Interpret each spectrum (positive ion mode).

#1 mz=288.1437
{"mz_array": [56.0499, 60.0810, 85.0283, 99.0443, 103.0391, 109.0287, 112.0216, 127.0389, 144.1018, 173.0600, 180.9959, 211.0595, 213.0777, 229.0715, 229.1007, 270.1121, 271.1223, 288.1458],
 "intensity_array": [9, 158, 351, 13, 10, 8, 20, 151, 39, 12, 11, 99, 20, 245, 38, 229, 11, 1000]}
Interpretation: Mass differences fit C3H9N to 229.0715. Small ions: 127.0389 C6H7O3+, 85.0283 C4H5O2+, 60.0810 C3H10N+. Formula: undetermined. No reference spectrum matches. Retention 424 s.

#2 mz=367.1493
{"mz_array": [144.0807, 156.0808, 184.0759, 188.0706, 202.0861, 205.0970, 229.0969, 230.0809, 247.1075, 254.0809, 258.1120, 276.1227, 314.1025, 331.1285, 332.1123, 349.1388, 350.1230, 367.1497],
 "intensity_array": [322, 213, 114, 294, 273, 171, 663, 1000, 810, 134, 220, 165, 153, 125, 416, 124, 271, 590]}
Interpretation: Mass differences fit NH3 to 350.1230, H2O + NH3 to 332.1123, 2 H2O to 331.1285, C6H10O5 to 205.0970. [M+H]+ of C17H22N2O7; probably 1-beta-D-Glucopyranosyl-L-tryptophan, NC(Cc1cn(C2OC(CO)C(O)C(O)C2O)c2ccccc12)C(=O)O or a near isomer. Retention 430 s.
Candidates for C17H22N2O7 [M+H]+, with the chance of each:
  Tryptophan 2-C-mannoside, NC(Cc1c(C2OC(CO)C(O)C(O)C2O)[nH]c2ccccc12)C(=O)O: 0.30
  O=C(O)C1Cc2c([nH]c3ccccc23)C(C(O)C(O)C(O)C(O)CO)N1: 0.12
  1-beta-D-Glucopyranosyl-L-tryptophan, NC(Cc1cn(C2OC(CO)C(O)C(O)C2O)c2ccccc12)C(=O)O: 0.10
  none of these: 0.48

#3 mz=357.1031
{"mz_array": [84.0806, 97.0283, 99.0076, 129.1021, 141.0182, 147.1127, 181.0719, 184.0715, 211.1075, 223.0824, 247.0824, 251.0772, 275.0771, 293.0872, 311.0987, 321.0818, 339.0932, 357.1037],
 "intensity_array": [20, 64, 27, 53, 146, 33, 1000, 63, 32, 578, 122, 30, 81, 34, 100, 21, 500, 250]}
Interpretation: Mass differences fit H2O to 339.0932, C6H8O6 to 181.0719. Tentative composition C13H17N4O8+. This ion alone may not settle the call. Retention 438 s.

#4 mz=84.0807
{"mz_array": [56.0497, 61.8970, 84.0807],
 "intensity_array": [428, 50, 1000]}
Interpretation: Mass differences fit C2H4 to 56.0497. Ion C5H10N+, likely [M+H]+ of C5H9N; structure open. This scan alone may not settle the call. Retention 440 s.
Candidates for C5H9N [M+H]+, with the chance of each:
  Pentanenitrile, CCCCC#N: 0.29
  2-Methylbutyronitrile, CCC(C)C#N: 0.06
  1-methyl-1-azaspiro[2.2]pentane, CN1CC12CC2: 0.03
  none of these: 0.62

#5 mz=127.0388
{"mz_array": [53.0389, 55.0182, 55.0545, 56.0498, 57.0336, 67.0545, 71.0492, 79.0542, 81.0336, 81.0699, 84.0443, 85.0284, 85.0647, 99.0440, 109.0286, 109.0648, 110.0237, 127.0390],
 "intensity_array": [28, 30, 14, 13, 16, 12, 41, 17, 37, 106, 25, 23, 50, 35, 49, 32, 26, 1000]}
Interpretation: Mass differences fit H2O to 109.0286, CO to 99.0440, CH2O2 to 81.0336, C2H2O3 to 53.0389. Ion formula C6H7O3+; adduct and structure open. Retention 442 s.

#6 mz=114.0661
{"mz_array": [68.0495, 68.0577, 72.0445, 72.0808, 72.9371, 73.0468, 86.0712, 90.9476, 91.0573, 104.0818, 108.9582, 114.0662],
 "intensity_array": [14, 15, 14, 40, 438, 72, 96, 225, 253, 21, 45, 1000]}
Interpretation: Mass differences fit CO to 86.0712. Tentative composition C4H8N3O+. Possibly formed in the source. Retention 442 s.

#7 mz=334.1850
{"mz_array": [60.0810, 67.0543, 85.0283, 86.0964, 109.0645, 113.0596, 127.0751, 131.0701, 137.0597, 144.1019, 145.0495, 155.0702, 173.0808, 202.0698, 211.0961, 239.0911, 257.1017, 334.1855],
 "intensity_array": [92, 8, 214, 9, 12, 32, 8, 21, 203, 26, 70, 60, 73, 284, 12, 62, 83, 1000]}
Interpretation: Ion formula C15H28NO7+; adduct and structure open. Likely class: Fatty Acyls. Retention 447 s.

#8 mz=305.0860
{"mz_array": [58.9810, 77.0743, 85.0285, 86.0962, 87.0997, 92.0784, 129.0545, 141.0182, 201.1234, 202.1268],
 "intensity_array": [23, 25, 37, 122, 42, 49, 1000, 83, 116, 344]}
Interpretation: Mass differences fit C6H8O6 to 129.0545. Small ions: 141.0182 C6H5O4+, 129.0545 C6H9O3+, 86.0962 C5H12N+. Formula: undetermined. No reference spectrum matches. Retention 450 s.

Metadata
Organism or sample type: Homo sapiens
Preparation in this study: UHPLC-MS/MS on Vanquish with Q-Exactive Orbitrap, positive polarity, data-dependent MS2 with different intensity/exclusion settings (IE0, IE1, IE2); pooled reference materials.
Sample: material: urine; method: LC-MS/MS positive, data-dependent MS2 setting IE0; treatment: smokers
Study: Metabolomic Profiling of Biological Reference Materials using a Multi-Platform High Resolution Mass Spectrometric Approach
